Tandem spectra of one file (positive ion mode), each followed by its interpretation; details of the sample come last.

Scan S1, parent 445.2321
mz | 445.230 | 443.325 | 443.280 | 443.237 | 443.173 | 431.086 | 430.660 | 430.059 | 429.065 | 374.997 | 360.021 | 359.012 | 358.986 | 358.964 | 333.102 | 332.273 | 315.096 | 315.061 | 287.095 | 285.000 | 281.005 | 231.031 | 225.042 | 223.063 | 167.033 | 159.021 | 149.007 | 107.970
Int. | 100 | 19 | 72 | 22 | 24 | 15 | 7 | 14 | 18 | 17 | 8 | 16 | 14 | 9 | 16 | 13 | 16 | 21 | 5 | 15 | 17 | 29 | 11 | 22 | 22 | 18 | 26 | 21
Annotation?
Best ion formula, uncertain: C20H39NaO7P+. This scan alone may not settle the call. RT = 550 s

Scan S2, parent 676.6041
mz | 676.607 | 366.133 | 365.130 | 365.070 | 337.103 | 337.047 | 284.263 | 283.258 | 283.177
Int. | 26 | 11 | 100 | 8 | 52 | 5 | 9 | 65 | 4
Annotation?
Best ion formula, uncertain: C39H82NO7+. RT = 583 s

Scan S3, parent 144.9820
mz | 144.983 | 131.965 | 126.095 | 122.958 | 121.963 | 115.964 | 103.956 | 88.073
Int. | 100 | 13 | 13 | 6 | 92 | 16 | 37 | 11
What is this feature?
Best ion formula, uncertain: C5H2N2NaS+. This scan alone may not settle the call. Some main peaks are unassigned, so the spectrum may be mixed. RT = 557 s

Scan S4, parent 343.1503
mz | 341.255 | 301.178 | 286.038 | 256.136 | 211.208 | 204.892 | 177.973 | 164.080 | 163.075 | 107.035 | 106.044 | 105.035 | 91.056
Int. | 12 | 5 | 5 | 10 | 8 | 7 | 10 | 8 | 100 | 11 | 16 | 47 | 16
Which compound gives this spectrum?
Tentatively Di(propylene glycol) dibenzoate, CC(COCC(C)OC(=O)c1ccccc1)OC(=O)c1ccccc1 (C20H22O5, [M+H]+). RT = 513 s.
Structure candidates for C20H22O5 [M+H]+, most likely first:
Di(propylene glycol) dibenzoate, CC(COCC(C)OC(=O)c1ccccc1)OC(=O)c1ccccc1: 0.52
3-(3-benzoyloxypropoxy)propyl benzoate, O=C(OCCCOCCCOC(=O)c1ccccc1)c1ccccc1: 0.11
2-(2-benzoyloxypropoxy)propyl benzoate, CC(COC(=O)c1ccccc1)OCC(C)OC(=O)c1ccccc1: 0.09
none of these: 0.28

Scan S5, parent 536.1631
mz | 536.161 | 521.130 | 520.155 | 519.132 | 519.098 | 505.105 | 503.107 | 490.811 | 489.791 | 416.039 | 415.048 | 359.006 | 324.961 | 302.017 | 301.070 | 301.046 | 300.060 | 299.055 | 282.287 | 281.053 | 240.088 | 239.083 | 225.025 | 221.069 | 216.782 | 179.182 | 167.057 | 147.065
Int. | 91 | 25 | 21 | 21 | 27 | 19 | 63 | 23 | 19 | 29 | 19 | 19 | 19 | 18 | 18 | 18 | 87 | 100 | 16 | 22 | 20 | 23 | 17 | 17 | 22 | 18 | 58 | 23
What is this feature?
Reads as siloxane background ion. This scan alone may not settle the call. RT = 576 s

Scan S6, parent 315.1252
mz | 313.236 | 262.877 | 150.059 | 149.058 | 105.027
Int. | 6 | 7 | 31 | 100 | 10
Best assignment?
[M+H]+ of C18H18O5; probably Diethylene glycol dibenzoate, O=C(OCCOCCOC(=O)c1ccccc1)c1ccccc1 or a near isomer. RT = 508 s.
Structure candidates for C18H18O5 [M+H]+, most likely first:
Diethylene glycol dibenzoate, O=C(OCCOCCOC(=O)c1ccccc1)c1ccccc1: 0.44
none of these: 0.56

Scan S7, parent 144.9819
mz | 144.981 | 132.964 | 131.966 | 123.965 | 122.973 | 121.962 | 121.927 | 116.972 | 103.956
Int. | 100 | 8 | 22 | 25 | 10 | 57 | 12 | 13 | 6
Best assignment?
Reads as inorganic or metal-containing ion. RT = 589 s

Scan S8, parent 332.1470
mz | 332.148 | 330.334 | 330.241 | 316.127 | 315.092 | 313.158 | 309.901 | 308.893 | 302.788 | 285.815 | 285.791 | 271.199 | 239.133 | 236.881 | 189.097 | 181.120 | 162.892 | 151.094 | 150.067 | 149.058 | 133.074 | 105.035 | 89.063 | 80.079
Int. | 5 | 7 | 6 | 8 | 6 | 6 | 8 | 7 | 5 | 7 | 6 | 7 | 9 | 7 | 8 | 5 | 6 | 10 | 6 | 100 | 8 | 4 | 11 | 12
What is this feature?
Best ion formula, uncertain: C18H22NO5+. RT = 527 s

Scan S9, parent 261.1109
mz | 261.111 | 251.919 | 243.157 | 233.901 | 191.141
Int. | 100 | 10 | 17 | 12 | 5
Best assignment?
Ion formula C13H18NaO4+; adduct and structure open. Another ion of the same compound would help confirm this. RT = 581 s

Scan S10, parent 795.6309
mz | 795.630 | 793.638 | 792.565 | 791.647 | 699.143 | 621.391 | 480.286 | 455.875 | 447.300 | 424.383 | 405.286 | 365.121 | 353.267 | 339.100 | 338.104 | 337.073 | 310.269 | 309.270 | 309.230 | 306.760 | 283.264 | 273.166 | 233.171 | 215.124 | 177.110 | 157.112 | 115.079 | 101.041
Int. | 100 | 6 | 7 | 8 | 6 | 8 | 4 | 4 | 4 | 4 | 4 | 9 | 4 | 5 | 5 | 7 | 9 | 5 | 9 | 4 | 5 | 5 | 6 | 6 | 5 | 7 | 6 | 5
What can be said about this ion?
Best ion formula, uncertain: C45H88NaO9+. Another ion of the same compound would help confirm this. RT = 569 s

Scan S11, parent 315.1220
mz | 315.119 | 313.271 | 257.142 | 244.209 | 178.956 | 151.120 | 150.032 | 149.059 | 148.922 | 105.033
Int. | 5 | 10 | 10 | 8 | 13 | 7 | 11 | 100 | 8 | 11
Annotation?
Likely Diethylene glycol dibenzoate, O=C(OCCOCCOC(=O)c1ccccc1)c1ccccc1 (C18H18O5, [M+H]+). RT = 543 s.
Structure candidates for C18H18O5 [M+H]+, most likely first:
Diethylene glycol dibenzoate, O=C(OCCOCCOC(=O)c1ccccc1)c1ccccc1: 0.77
none of these: 0.23

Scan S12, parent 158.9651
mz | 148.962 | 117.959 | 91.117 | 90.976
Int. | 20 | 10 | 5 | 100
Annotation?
Probably not a sample metabolite as such: salt cluster ion, C2H2O4Na3+. This scan alone may not settle the call. RT = 597 s

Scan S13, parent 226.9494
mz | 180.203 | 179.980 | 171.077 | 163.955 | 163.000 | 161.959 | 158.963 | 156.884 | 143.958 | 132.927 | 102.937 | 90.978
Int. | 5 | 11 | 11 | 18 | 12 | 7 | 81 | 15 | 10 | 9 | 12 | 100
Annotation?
Probably not a sample metabolite as such: salt cluster ion, C3HO4F3Na3+. This scan alone may not settle the call. RT = 597 s

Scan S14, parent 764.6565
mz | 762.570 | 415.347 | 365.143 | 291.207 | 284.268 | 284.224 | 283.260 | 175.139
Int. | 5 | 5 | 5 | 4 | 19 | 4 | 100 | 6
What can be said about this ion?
Best ion formula, uncertain: C43H90NO9+. This scan alone may not settle the call. Some main peaks are unassigned, so the spectrum may be mixed. RT = 561 s

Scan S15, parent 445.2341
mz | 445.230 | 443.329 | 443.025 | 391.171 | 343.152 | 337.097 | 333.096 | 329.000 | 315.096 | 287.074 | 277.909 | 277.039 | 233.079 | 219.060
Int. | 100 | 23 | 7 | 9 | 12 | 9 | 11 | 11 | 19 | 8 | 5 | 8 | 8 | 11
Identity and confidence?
Best ion formula, uncertain: C20H39NaO7P+. This scan alone may not settle the call. RT = 594 s

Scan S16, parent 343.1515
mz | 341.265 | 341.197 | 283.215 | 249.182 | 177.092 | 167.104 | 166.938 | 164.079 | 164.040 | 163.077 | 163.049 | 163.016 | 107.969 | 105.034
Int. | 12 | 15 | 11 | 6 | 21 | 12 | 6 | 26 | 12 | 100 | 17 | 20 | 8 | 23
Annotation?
Tentatively Di(propylene glycol) dibenzoate, CC(COCC(C)OC(=O)c1ccccc1)OC(=O)c1ccccc1 (C20H22O5, [M+H]+). Likely class: Benzene and substituted derivatives. This scan alone may not settle the call. RT = 548 s.
Structure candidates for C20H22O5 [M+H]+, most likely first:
Di(propylene glycol) dibenzoate, CC(COCC(C)OC(=O)c1ccccc1)OC(=O)c1ccccc1: 0.57
2-(2-benzoyloxypropoxy)propyl benzoate, CC(COC(=O)c1ccccc1)OCC(C)OC(=O)c1ccccc1: 0.10
3-(3-benzoyloxypropoxy)propyl benzoate, O=C(OCCCOCCCOC(=O)c1ccccc1)c1ccccc1: 0.09
2-(1-benzoyloxypropan-2-yloxy)propyl benzoate, CC(COC(=O)c1ccccc1)OC(C)COC(=O)c1ccccc1: 0.08
none of these: 0.16

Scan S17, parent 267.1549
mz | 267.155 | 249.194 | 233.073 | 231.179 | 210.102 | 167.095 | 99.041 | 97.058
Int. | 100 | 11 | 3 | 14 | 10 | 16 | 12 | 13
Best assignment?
Best ion formula, uncertain: C13H24NaO4+. This scan alone may not settle the call. RT = 533 s

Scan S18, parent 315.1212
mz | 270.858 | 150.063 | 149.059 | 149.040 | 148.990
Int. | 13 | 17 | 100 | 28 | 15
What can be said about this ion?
Best ion formula, uncertain: C18H19O5+. RT = 510 s.
Structure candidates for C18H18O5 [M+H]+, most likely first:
Diethylene glycol dibenzoate, O=C(OCCOCCOC(=O)c1ccccc1)c1ccccc1: 0.13
none of these: 0.87

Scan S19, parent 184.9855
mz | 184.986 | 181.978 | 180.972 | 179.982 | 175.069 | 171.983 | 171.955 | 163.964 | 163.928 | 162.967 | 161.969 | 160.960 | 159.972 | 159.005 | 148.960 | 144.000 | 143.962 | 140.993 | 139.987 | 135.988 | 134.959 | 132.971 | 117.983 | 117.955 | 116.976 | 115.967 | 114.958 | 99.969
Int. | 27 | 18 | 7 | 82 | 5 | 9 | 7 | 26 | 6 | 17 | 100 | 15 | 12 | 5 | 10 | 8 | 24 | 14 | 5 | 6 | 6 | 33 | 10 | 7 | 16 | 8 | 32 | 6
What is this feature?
Reads as inorganic or metal-containing ion. RT = 598 s

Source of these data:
MS platform: maXis
This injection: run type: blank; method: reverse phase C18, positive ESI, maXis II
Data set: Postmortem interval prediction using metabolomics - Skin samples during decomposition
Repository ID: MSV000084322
